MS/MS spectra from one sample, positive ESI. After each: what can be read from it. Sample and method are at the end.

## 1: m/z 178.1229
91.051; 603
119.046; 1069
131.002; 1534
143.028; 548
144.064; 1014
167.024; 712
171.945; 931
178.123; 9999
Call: Ion formula probably C11H16NO+. Retention time: 457 s.

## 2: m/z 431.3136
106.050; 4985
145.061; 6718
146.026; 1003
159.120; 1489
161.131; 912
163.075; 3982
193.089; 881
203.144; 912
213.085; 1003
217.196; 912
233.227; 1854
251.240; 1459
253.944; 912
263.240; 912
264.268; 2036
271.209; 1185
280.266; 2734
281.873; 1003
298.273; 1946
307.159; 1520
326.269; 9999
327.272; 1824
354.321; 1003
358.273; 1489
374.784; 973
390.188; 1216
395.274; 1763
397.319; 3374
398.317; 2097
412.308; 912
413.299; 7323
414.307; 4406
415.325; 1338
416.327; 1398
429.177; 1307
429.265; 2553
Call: Ion formula probably C22H43N2O6+. This scan alone may not settle the call. (p = 0.73). Retention time: 461 s.
Annotated peaks: 413.299 C22H41N2O5+ (loss of H2O); 326.269 C19H36NO3+ (loss of C3H7NO3); 298.273 C18H36NO2+ (loss of C4H7NO4); 264.268 C18H34N+ (loss of C4H9NO6); 233.227 C17H29+ (loss of C5H14N2O6); 163.075 C10H11O2+; 145.061 C5H9N2O3+; 106.050 C3H8NO3+

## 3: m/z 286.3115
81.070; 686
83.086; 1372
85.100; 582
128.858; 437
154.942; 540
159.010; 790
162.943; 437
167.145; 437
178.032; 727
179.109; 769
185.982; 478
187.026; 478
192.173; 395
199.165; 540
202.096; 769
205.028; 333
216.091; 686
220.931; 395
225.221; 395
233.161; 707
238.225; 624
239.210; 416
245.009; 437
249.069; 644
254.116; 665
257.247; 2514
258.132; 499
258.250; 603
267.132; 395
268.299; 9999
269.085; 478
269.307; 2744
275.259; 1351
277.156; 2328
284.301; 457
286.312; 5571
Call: Formula candidates: C18H40NO+ 0.55. Top candidate: [M+H]+ of C18H39NO. Under C18H40NO+: main product ions: 268.299 C18H38N+, 83.086 C6H11+, 81.070 C6H9+. Losses from the precursor: H2O to 268.299. Retention time: 459 s.

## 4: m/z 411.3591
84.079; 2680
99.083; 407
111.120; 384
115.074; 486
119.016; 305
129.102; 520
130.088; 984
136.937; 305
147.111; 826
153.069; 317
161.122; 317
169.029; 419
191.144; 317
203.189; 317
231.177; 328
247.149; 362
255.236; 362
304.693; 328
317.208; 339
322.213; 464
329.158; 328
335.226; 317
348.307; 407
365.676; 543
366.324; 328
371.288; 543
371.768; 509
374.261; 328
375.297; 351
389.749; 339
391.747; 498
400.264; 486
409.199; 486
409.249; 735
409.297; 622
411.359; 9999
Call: Ion formula C24H47N2O3+; adduct and structure open. This scan alone may not settle the call. Retention time: 458 s.

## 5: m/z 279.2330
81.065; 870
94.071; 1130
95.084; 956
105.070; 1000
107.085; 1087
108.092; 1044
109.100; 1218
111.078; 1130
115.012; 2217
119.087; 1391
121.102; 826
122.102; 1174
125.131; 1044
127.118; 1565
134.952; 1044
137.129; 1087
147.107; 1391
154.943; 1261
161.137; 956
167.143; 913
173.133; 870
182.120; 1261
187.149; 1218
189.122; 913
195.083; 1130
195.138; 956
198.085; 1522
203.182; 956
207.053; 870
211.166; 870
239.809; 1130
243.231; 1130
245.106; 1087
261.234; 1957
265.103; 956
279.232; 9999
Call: Ion formula probably C18H31O2+. Some main peaks are unassigned, so the spectrum may be mixed. Retention time: 460 s.

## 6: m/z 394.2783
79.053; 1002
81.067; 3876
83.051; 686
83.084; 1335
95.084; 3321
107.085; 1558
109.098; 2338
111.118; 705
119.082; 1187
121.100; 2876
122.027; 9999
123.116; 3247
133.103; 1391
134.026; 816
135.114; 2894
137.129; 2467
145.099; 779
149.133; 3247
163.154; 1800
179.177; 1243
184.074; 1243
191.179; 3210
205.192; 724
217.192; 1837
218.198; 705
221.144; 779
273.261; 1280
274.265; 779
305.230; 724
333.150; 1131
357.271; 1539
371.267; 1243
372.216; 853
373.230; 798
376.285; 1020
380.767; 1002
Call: Ion formula C23H40NO2S+; adduct and structure open. This scan alone may not settle the call. Retention time: 459 s.

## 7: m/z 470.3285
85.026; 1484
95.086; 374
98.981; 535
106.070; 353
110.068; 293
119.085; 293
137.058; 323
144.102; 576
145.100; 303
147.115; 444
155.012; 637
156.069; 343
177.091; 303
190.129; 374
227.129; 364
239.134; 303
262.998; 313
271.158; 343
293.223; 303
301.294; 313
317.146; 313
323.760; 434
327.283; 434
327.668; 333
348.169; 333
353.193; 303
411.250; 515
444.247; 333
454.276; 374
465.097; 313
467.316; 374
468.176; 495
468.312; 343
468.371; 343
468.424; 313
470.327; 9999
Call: Fragments with one fitting formula: 144.102 C7H14NO2+, 119.085 C9H11+. Retention time: 461 s.

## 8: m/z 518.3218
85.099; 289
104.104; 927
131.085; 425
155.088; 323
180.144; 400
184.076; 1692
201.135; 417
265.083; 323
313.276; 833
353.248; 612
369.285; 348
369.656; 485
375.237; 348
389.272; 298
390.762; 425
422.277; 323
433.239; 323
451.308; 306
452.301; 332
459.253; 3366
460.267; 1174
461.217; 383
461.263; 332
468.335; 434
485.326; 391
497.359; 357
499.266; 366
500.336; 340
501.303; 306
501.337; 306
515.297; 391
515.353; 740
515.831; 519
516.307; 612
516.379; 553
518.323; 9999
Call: Ion formula probably C24H50NNaO7P+. Retention time: 458 s.

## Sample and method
Sample origin: Mus musculus
Acquired on: maXis
Study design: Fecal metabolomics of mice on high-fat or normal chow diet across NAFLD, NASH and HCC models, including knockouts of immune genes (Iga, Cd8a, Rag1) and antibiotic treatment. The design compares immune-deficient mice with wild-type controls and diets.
Sample: material: feces; extract: ethanol-water (9:1); time: 6 months; treatment: high-fat diet; health: obese no IgA; method: reverse phase C18, ESI positive, maXis Impact HD; strain: C57Bl/6; genotype: Iga knockout; antibiotics: none
Title: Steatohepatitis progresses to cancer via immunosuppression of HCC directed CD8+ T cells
